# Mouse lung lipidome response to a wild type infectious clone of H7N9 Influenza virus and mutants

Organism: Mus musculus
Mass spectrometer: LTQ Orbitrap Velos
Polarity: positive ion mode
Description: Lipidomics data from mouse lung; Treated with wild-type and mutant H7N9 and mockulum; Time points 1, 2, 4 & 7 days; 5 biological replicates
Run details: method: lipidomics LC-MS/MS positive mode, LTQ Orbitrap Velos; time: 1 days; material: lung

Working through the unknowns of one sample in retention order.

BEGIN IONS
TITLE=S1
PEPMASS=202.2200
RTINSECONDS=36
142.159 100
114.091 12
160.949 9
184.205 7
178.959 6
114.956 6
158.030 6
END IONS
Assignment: Formula: undetermined. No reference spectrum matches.

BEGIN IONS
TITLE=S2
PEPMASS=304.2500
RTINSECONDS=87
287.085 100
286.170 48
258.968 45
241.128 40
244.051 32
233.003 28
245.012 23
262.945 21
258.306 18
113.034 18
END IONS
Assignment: Formula: undetermined. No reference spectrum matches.

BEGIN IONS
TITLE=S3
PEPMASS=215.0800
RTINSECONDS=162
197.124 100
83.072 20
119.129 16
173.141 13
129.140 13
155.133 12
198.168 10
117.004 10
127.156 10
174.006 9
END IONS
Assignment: Low-mass fragments fit 119.129 C4H15N4+. Formula: undetermined. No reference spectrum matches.
